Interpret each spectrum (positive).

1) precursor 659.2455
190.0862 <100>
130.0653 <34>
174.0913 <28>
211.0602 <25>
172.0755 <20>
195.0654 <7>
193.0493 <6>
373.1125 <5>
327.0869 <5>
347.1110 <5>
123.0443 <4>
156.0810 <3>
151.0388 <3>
Small ions: 130.0653 C9H8N+. Tentative formulas, best first: C32H39N2O13+ (91% of fragment height). Elutes at 292 s.

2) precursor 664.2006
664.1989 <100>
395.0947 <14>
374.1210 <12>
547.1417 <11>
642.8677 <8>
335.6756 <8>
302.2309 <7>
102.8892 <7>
Ion formula probably C24H39O21+. What was isolated is the M+1 isotope of that ion. Elutes at 293 s.

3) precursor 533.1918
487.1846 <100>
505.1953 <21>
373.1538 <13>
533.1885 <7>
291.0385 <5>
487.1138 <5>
Tentative formulas, best first: C29H29N2O8+ (71% of fragment height). The first would be C29H28N2O8 as [M+H]+. Assuming C29H29N2O8+: fragments: 505.1953 C28H29N2O7+, 487.1846 C28H27N2O6+, 373.1538 C23H21N2O3+. Elutes at 309 s.

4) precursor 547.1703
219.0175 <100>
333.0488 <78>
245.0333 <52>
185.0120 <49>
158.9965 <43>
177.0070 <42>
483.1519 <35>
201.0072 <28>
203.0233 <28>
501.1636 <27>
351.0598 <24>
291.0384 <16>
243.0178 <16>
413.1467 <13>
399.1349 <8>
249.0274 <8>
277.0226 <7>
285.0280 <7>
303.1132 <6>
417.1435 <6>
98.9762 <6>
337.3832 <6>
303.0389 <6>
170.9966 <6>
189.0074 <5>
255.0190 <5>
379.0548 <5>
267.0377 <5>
Neutral losses: CH2O2 to 501.1636. Tentative formulas, best first: C21H31N4O11S+ (100% of fragment height). Elutes at 334 s.

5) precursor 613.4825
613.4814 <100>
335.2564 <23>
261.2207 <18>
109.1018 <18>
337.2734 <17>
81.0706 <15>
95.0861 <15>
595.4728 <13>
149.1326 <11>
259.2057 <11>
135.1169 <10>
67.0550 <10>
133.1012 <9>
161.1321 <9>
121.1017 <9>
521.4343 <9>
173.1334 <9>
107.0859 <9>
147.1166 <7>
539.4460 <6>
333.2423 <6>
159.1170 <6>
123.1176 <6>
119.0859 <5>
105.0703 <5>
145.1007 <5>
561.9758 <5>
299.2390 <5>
Composition C39H65O5+; not identified further. Elutes at 442 s.
Peaks:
67.0550: C5H7+
81.0706: C6H9+
95.0861: C7H11+
105.0703: C8H9+
107.0859: C8H11+
109.1018: C8H13+
119.0859: C9H11+
121.1017: C9H13+
123.1176: C9H15+
133.1012: C10H13+
135.1169: C10H15+
145.1007: C11H13+
147.1166: C11H15+
149.1326: C11H17+
159.1170: C12H15+
161.1321: C12H17+
173.1334: C13H17+
259.2057: C18H27O+
261.2207: C18H29O+
333.2423: C21H33O3+
337.2734: C21H37O3+
521.4343: C36H57O2+ (loss of C3H8O3)
539.4460: C36H59O3+ (loss of C3H6O2)
595.4728: C39H63O4+ (loss of H2O)
613.4814: C39H65O5+ (precursor)

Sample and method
Organism or sample type: Adansonia grandidieri
MS platform: Orbitrap Fusion
Setting: botanical garden, adult live plants
Material: leaf
Project: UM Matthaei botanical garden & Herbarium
Keywords: Plant peptides
